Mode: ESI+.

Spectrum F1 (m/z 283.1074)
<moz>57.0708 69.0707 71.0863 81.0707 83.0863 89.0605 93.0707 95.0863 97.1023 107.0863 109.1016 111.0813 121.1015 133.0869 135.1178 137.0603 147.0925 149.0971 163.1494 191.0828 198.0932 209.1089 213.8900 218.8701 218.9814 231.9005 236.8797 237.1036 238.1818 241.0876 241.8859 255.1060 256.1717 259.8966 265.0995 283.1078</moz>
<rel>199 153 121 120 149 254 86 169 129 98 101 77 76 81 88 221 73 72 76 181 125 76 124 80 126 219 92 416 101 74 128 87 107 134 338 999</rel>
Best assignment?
Ion formula probably C16H15N2O3+. This spectrum alone may not be enough to confirm it. tR 754 s.

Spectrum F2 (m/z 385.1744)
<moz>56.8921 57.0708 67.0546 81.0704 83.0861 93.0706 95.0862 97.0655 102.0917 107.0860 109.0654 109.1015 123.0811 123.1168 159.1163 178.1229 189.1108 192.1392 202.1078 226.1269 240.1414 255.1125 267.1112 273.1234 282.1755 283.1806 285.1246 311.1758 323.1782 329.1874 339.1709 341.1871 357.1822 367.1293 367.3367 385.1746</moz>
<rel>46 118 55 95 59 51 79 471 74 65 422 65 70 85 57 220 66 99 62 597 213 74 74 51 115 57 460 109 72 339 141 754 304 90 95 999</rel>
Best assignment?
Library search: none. Formula: undetermined. Losses from the precursor: CO to 357.1822, CO2 to 341.1871, CH2O2 to 339.1709, C2H2O3 to 311.1758. Fragments with one fitting formula: 123.1168 C9H15+, 123.0811 C8H11O+, 109.1015 C8H13+, 109.0654 C7H9O+, 107.0860 C8H11+, 102.0917 C5H12NO+, 97.0655 C6H9O+, 95.0862 C7H11+, 93.0706 C7H9+, 83.0861 C6H11+, 81.0704 C6H9+, 67.0546 C5H7+. tR 755 s.

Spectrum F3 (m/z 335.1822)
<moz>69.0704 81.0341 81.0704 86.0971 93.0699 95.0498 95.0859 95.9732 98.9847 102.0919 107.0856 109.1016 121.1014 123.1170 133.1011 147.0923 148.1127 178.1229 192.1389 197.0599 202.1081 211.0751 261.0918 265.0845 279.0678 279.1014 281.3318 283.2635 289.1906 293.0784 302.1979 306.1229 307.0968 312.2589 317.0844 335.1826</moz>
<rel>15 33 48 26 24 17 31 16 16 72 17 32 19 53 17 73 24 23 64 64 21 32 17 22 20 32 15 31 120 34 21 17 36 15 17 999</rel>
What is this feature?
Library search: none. Tentative formulas, best first: C15H31N2O2S2+ (score 0.09, explains 68%). Fragments with one fitting formula: 123.1170 C9H15+, 121.1014 C9H13+, 109.1016 C8H13+, 107.0856 C8H11+, 102.0919 C5H12NO+, 95.0859 C7H11+, 95.0498 C6H7O+, 93.0699 C7H9+, 86.0971 C5H12N+, 81.0704 C6H9+, 81.0341 C5H5O+, 69.0704 C5H9+. Often a marker: 86.0971 (leucine or isoleucine immonium); isomers are possible. tR 755 s.

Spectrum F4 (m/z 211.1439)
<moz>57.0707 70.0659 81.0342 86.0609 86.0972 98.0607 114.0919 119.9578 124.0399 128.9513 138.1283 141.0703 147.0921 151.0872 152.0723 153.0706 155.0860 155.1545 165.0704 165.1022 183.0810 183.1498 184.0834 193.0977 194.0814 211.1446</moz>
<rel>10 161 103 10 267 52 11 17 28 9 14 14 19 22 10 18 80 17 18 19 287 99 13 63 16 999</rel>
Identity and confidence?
C11H19N2O2+; most likely C11H18N2O2 as [M+H]+. No structure assigned. Likely class: Carboxylic acids and derivatives. Confidence 0.88. tR 755 s.
Candidates for C11H18N2O2 [M+H]+, with the chance of each: Cyclo(proline-leucine), CC(C)CC1NC(=O)C2CCCN2C1=O, p=0.11; not listed, p=0.89
Fragment ions: 70.0659 = C4H8N+ loss of C7H11NO2; 81.0342 = C5H5O+ loss of C6H14N2O; 86.0972 = C5H12N+ loss of C6H7NO2; 98.0607 = C5H8NO+ loss of C6H11NO; 124.0399 = C6H6NO2+ loss of C5H13N; 138.1283 = C9H16N+ loss of C2H3NO2; 147.0921 = C9H11N2+ loss of C2H8O2; 151.0872 = C8H11N2O+ loss of C3H8O; 155.1545 = C9H19N2+ loss of C2O2; 165.1022 = C9H13N2O+ loss of C2H6O; 183.1498 = C10H19N2O+ loss of CO; 211.1446 = C11H19N2O2+ (precursor)

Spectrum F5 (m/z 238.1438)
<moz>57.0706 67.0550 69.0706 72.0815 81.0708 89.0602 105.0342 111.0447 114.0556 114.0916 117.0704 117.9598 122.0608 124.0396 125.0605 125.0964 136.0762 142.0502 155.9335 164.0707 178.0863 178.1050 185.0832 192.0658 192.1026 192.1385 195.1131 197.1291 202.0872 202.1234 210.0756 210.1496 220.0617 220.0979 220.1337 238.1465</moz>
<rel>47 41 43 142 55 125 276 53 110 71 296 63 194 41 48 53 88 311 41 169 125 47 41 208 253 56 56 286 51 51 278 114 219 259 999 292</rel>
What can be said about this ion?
C13H20NO3+; most likely C13H19NO3 as [M+H]+. No structure assigned. Confidence 0.86. tR 755 s.
Fragment ions: 57.0706 = C4H9+ loss of C9H11NO3; 67.0550 = C5H7+ loss of C8H13NO3; 69.0706 = C5H9+ loss of C8H11NO3; 72.0815 = C4H10N+ loss of C9H10O3; 81.0708 = C6H9+ loss of C7H11NO3; 105.0342 = C7H5O+ loss of C6H15NO2; 111.0447 = C6H7O2+ loss of C7H13NO; 114.0556 = C5H8NO2+ loss of C8H12O; 114.0916 = C6H12NO+ loss of C7H8O2; 117.0704 = C9H9+ loss of C4H11NO3; 122.0608 = C7H8NO+ loss of C6H12O2; 124.0396 = C6H6NO2+ loss of C7H14O; 125.0605 = C7H9O2+ loss of C6H11NO; 125.0964 = C8H13O+ loss of C5H7NO2; 136.0762 = C8H10NO+ loss of C5H10O2; 142.0502 = C6H8NO3+ loss of C7H12; 164.0707 = C9H10NO2+ loss of C4H10O; 178.0863 = C10H12NO2+ loss of C3H8O; 192.1026 = C11H14NO2+ loss of C2H6O; 192.1385 = C12H18NO+ loss of CH2O2; 202.1234 = C13H16NO+ loss of 2 H2O; 210.1496 = C12H20NO2+ loss of CO; 220.1337 = C13H18NO2+ loss of H2O; 238.1465 = C13H20NO3+ (precursor)

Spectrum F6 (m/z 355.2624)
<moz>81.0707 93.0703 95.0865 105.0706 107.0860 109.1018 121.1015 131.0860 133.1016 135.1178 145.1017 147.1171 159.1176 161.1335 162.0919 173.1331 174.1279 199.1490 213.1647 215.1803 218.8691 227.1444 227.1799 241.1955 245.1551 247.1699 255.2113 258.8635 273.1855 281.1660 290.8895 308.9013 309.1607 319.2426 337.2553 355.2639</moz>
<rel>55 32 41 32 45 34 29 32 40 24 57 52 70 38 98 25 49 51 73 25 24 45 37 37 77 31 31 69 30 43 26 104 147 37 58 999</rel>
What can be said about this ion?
C24H35O2+; most likely C24H38O4 as [M+H-2H2O]+. No structure assigned. Likely class: Steroids and steroid derivatives. Confidence 0.82. tR 755 s.
Candidates for C24H38O4 [M+H-2H2O]+, with the chance of each: Apocholic acid, CC(CCC(=O)O)C1CCC2=C3CCC4CC(O)CCC4(C)C3CC(O)C21C, p=0.14; CC(CCC(=O)O)C1CCC2C3C(O)CC4CCC=CC4(C)C3CC(O)C12C, p=0.08; not listed, p=0.78
Fragment ions: 81.0707 = C6H9+; 93.0703 = C7H9+; 95.0865 = C7H11+; 105.0706 = C8H9+; 107.0860 = C8H11+; 109.1018 = C8H13+; 121.1015 = C9H13+; 131.0860 = C10H11+; 133.1016 = C10H13+; 135.1178 = C10H15+; 145.1017 = C11H13+; 147.1171 = C11H15+; 159.1176 = C12H15+ loss of C12H20O2; 161.1335 = C12H17+ loss of C12H18O2; 173.1331 = C13H17+ loss of C11H18O2; 199.1490 = C15H19+ loss of C9H16O2; 213.1647 = C16H21+ loss of C8H14O2; 215.1803 = C16H23+ loss of C8H12O2; 227.1444 = C16H19O+ loss of C8H16O; 227.1799 = C17H23+ loss of C7H12O2; 241.1955 = C18H25+ loss of C6H10O2; 245.1551 = C16H21O2+ loss of C8H14; 247.1699 = C16H23O2+ loss of C8H12; 255.2113 = C19H27+ loss of C5H8O2; 273.1855 = C18H25O2+ loss of C6H10; 319.2426 = C24H31+ loss of 2 H2O; 337.2553 = C24H33O+ loss of H2O; 355.2639 = C24H35O2+ (precursor)

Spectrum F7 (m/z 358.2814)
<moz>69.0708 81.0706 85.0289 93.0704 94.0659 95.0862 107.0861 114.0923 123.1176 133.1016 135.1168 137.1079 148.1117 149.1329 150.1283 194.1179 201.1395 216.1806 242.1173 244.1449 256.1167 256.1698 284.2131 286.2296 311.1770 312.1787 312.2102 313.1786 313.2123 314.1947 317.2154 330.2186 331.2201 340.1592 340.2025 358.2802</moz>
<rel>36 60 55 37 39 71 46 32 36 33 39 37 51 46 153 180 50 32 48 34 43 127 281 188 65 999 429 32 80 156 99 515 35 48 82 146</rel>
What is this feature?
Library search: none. Formula: undetermined. Fragments with one fitting formula: 150.1283 C10H16N+, 95.0862 C7H11+, 85.0289 C4H5O2+, 81.0706 C6H9+. tR 755 s.

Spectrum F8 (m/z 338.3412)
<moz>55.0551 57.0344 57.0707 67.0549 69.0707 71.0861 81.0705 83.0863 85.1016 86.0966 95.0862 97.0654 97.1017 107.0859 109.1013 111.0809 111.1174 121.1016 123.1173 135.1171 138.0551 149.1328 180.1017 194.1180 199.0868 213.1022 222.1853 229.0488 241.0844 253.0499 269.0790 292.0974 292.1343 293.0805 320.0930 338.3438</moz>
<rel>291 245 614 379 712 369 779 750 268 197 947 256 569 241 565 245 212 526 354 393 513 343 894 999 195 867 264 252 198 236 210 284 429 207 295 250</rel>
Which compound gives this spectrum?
Ion formula probably C22H44NO+. A better scan would help confirm this. Confidence 0.81. tR 755 s.
Fragment ions: 55.0551 = C4H7+; 57.0344 = C3H5O+; 57.0707 = C4H9+; 67.0549 = C5H7+; 69.0707 = C5H9+; 71.0861 = C5H11+; 81.0705 = C6H9+; 83.0863 = C6H11+; 85.1016 = C6H13+; 86.0966 = C5H12N+; 95.0862 = C7H11+; 97.0654 = C6H9O+; 97.1017 = C7H13+; 107.0859 = C8H11+; 109.1013 = C8H13+; 111.0809 = C7H11O+; 111.1174 = C8H15+; 121.1016 = C9H13+; 123.1173 = C9H15+; 135.1171 = C10H15+; 149.1328 = C11H17+ loss of C11H27NO; 338.3438 = C22H44NO+ (precursor)

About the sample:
Source given for the study: cereal vinegar sediment (food)
Acquired on: Q Exactive HF-X
Material: cereal vinegar sediment
Method: positive mode, HSS T3, Q Exactive HF-X
Extract: 80% methanol
Dataset: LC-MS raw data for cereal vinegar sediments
Keywords: cereal vinegar sediment, LC-MS
MassIVE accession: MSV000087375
